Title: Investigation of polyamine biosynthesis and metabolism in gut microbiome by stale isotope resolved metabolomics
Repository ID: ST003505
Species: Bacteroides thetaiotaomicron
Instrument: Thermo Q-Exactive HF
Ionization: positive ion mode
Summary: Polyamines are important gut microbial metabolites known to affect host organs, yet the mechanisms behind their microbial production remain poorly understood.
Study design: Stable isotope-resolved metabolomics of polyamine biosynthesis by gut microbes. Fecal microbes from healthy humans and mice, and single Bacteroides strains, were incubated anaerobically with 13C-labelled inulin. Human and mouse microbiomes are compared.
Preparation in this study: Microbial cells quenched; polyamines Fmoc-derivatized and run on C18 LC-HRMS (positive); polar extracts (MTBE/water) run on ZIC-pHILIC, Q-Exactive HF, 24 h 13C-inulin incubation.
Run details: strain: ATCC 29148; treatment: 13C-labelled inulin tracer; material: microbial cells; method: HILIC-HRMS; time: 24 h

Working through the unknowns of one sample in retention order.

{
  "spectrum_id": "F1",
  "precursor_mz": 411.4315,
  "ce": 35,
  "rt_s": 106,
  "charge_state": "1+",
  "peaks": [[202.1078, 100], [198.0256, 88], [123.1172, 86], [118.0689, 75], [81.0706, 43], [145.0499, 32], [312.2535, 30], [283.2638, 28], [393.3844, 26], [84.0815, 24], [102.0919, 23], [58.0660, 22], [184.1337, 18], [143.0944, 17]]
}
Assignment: Fragments with one fitting formula: 123.1172 C9H15+, 102.0919 C5H12NO+, 84.0815 C5H10N+, 81.0706 C6H9+. No formula scored well. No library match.

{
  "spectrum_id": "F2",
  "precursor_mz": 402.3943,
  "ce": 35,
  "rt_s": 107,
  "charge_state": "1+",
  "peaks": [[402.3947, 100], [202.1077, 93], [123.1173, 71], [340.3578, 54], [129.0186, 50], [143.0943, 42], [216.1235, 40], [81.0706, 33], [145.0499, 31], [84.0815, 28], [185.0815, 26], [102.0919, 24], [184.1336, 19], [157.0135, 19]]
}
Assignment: Ion C24H52NO3+, likely [M+H]+ of C24H51NO3; structure open.

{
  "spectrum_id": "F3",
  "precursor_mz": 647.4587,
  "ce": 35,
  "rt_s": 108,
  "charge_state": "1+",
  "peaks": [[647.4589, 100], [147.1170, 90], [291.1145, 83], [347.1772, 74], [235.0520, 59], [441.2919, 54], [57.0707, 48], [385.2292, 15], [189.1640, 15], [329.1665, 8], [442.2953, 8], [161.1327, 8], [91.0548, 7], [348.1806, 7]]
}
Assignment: Ion C42H64O3P+, likely [M+H]+ of C42H63O3P; structure open.

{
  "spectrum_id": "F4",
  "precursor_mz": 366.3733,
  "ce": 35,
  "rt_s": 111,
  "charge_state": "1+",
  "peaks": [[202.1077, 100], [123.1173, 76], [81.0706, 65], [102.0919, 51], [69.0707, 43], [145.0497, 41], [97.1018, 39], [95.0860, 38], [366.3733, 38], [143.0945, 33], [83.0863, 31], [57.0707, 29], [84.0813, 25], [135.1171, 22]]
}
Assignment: Best ion formula, uncertain: C24H48NO+. Confidence 0.77.
Peak assignments: 366.3733: precursor | 135.1171: C10H15+ | 123.1173: C9H15+ | 102.0919: C5H12NO+ | 97.1018: C7H13+ | 95.0860: C7H11+ | 84.0813: C5H10N+ | 83.0863: C6H11+ | 81.0706: C6H9+ | 69.0707: C5H9+ | 57.0707: C4H9+

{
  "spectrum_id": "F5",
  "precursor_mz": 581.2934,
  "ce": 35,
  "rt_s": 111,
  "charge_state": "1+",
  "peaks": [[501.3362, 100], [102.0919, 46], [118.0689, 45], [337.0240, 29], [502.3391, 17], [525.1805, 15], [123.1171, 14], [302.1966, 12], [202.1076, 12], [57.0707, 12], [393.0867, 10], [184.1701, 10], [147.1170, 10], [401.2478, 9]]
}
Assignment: Fragments with one fitting formula: 147.1170 C11H15+, 123.1171 C9H15+, 102.0919 C5H12NO+. Candidate ion formulas, none certain: C26H49N2O8S2+, score 0.10. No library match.

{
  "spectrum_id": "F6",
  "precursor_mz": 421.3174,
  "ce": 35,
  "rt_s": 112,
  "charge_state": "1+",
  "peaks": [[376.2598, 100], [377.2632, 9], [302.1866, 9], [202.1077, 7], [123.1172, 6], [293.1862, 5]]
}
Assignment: Losses from the precursor: C2H7N to 376.2598. Candidate ion formulas, none certain: C23H41N4O3+, score 0.51. The first would be C23H40N4O3 as [M+H]+. Under C23H41N4O3+: assigned ions: 376.2598 C21H34N3O3+, 293.1862 C16H25N2O3+, 123.1172 C9H15+. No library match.

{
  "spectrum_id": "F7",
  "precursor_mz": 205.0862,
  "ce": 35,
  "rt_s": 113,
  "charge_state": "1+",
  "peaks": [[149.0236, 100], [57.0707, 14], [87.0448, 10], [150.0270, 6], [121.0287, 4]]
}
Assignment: Tentatively Monobutyl phthalate, CCCCOC(=O)c1ccccc1C(=O)O (C12H14O4, [M+H-H2O]+). Confidence 0.66.
Chance of each structure for C12H14O4 [M+H-H2O]+: 0.66 Monobutyl phthalate, CCCCOC(=O)c1ccccc1C(=O)O | 0.34 other
Peak assignments: 149.0236: C8H5O3+ | 121.0287: C7H5O2+ | 87.0448: C4H7O2+ | 57.0707: C4H9+

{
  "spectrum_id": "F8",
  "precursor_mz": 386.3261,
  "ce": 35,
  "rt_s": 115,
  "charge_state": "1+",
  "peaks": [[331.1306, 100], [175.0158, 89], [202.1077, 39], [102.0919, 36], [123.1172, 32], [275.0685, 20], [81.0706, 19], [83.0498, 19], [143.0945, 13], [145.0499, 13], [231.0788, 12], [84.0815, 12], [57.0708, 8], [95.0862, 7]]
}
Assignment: Fragments with one fitting formula: 123.1172 C9H15+, 102.0919 C5H12NO+, 95.0862 C7H11+, 84.0815 C5H10N+, 83.0498 C5H7O+, 81.0706 C6H9+. No formula scored well. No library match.

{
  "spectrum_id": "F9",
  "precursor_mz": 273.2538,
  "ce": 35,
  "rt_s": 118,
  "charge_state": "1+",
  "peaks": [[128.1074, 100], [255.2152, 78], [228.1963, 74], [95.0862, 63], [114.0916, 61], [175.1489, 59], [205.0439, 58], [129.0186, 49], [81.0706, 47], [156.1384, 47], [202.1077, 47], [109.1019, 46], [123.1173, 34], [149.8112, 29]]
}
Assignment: Best ion formula, uncertain: C15H33N2O2+. Confidence 0.73.
Peak assignments: 228.1963: C13H26NO2+ | 156.1384: C9H18NO+ | 128.1074: C7H14NO+ | 123.1173: C9H15+ | 114.0916: C6H12NO+ | 109.1019: C8H13+ | 95.0862: C7H11+ | 81.0706: C6H9+

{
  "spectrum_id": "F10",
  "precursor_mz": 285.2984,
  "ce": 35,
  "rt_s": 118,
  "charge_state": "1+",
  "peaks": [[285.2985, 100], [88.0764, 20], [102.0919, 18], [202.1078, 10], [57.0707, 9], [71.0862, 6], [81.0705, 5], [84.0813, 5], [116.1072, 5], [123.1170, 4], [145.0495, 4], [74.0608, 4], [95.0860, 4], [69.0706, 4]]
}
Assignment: Fragments with one fitting formula: 84.0813 C5H10N+, 81.0705 C6H9+, 74.0608 C3H8NO+, 71.0862 C5H11+, 69.0706 C5H9+. No formula scored well. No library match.

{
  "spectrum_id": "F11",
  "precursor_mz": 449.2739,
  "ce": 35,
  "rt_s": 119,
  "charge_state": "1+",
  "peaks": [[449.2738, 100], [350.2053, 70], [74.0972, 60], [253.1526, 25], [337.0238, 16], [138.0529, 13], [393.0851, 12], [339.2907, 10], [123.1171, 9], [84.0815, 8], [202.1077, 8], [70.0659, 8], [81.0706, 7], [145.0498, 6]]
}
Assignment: Fragments with one fitting formula: 123.1171 C9H15+, 84.0815 C5H10N+, 81.0706 C6H9+, 74.0972 C4H12N+, 70.0659 C4H8N+. No formula scored well. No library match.

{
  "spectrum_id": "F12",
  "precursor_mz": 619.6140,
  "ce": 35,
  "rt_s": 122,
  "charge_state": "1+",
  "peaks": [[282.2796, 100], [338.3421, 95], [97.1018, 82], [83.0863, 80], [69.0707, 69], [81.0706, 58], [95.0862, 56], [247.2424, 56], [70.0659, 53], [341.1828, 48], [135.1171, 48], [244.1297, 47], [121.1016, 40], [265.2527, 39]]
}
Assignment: Best ion formula, uncertain: C40H79N2O2+. Confidence 0.59.
Peak assignments: 338.3421: C22H44NO+ | 282.2796: C18H36NO+ | 265.2527: C18H33O+ | 247.2424: C18H31+ | 135.1171: C10H15+ | 121.1016: C9H13+ | 97.1018: C7H13+ | 95.0862: C7H11+ | 83.0863: C6H11+ | 81.0706: C6H9+ | 70.0659: C4H8N+ | 69.0707: C5H9+

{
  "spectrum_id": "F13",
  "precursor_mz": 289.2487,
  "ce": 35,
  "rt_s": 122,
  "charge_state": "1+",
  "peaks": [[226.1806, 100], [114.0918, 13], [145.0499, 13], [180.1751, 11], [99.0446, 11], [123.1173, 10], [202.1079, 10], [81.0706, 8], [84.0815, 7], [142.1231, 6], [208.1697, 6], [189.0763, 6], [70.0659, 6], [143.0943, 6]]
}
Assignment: Tentatively Gly-C13:0, CCCCCCCCCCCCC(=O)NCC(=O)O or a related isomer (C15H29NO3, [M+NH4]+). Confidence 0.58.
Chance of each structure for C15H29NO3 [M+NH4]+: 0.21 Gly-C13:0, CCCCCCCCCCCCC(=O)NCC(=O)O | 0.79 other
Peak assignments: 226.1806: C13H24NO2+ | 208.1697: C13H22NO+ | 180.1751: C12H22N+ | 142.1231: C8H16NO+ | 123.1173: C9H15+ | 114.0918: C6H12NO+ | 99.0446: C5H7O2+ | 84.0815: C5H10N+ | 81.0706: C6H9+ | 70.0659: C4H8N+

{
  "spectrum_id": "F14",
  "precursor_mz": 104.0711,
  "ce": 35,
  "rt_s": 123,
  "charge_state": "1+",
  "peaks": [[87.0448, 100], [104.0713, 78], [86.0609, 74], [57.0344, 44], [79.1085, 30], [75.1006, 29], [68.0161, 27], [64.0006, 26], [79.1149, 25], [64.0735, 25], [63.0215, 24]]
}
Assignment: Ion C4H10NO2+, likely [M+H]+ of C4H9NO2; structure open. This scan alone may not settle the call. Confidence 0.77.
Chance of each structure for C4H9NO2 [M+H]+: 0.33 3-aminoisobutanoic acid, CC(CN)C(=O)O | 0.06 HBA, CC(O)CC(N)=O | 0.61 other
Peak assignments: 104.0713: precursor | 87.0448: C4H7O2+ | 86.0609: C4H8NO+ | 57.0344: C3H5O+

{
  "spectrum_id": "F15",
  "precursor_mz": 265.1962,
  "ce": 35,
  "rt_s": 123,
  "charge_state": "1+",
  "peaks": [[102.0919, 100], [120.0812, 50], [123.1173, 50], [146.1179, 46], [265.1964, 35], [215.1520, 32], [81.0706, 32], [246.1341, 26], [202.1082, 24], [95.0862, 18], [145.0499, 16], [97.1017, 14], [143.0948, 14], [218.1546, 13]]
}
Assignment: Fragments with one fitting formula: 146.1179 C7H16NO2+, 102.0919 C5H12NO+, 95.0862 C7H11+, 81.0706 C6H9+. No formula scored well. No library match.
